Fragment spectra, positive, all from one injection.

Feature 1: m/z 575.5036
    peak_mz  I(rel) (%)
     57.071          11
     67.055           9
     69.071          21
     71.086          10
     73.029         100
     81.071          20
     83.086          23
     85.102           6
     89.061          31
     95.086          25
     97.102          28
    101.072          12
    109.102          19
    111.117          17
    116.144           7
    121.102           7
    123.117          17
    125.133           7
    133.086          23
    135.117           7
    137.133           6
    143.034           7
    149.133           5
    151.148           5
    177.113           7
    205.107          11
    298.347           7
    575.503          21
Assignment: Main product ions: 97.102 C7H13+, 95.086 C7H11+, 83.086 C6H11+, 73.029 C3H5O2+. Ion formula probably C37H67O4+. Confidence 0.82. Observed at 21.6 min.

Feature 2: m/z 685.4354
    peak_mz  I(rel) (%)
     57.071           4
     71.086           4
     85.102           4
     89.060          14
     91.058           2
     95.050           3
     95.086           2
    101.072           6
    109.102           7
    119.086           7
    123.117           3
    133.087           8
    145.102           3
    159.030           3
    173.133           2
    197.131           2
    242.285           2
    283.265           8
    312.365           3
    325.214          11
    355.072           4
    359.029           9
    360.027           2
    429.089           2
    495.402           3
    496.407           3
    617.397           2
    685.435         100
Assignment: Ion formula probably C42H63NaO4P+. Another ion of the same compound would help confirm this. Observed at 21.6 min.

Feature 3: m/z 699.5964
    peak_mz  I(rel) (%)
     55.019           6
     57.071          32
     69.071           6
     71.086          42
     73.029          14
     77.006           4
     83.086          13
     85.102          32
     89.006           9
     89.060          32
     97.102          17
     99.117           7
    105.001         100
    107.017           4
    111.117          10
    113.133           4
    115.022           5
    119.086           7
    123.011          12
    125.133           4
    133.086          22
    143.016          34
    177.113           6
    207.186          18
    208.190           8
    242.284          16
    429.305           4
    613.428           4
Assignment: Low-mass fragments fit 97.102 C7H13+, 89.060 C4H9O2+, 85.102 C6H13+, 71.086 C5H11+, 57.071 C4H9+. Often a marker: 89.060 (polyethylene glycol unit); isomers are possible. No formula scored well. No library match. Observed at 21.6 min.

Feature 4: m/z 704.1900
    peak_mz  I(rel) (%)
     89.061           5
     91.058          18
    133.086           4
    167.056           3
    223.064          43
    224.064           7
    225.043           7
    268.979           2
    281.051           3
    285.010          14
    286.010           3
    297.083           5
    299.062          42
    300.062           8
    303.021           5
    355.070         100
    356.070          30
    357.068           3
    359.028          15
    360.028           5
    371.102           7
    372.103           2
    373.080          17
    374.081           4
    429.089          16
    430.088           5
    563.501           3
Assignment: Reads as siloxane background ion. Confidence 0.95. Observed at 21.6 min.

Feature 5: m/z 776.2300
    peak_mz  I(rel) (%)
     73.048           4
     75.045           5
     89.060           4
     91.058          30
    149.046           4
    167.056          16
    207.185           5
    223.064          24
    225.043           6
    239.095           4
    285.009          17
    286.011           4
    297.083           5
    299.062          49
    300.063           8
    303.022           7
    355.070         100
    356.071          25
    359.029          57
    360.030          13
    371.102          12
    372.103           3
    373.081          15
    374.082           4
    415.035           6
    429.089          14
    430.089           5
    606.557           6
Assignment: Reads as siloxane background ion. Confidence 0.95. Observed at 21.6 min.

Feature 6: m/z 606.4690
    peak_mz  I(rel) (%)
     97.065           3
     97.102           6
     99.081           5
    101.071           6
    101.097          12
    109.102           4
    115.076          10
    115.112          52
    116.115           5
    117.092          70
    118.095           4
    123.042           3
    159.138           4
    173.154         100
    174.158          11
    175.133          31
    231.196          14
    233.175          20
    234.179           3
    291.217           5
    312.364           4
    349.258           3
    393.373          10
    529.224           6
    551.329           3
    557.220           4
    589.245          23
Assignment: Low-mass fragments fit 101.071 C4H9N2O+, 97.102 C7H13+. Tentative formulas, best first: C36H64NO6+, score 0.08. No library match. Observed at 21.7 min.

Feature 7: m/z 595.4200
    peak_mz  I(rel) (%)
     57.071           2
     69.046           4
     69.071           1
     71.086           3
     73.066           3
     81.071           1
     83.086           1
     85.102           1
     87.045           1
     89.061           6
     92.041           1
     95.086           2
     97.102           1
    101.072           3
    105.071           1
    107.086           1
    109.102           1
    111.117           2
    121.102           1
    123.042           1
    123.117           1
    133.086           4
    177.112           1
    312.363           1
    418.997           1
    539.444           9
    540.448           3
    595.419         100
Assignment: Ion formula probably C32H60NaO8+. Another ion of the same compound would help confirm this. Confidence 0.77. Observed at 21.6 min.

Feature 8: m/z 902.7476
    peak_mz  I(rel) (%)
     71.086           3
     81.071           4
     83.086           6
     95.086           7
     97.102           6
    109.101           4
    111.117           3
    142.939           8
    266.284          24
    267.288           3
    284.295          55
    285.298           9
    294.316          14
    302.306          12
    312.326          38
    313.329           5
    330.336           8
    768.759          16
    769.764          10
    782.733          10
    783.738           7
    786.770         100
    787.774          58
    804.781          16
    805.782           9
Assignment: Low-mass fragments fit 97.102 C7H13+, 95.086 C7H11+, 83.086 C6H11+. No formula scored well. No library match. Observed at 21.7 min.

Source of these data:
Source: Nostoc punctiforme
MS platform: Q Exactive
Preparation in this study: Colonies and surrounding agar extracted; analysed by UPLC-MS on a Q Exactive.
This injection: genotype: pks2 knockout; strain: ATCC 29133 (PCC 73102); extract: colony and surrounding agar
Data set: Nostoc punctiforme ATCC 29133
MassIVE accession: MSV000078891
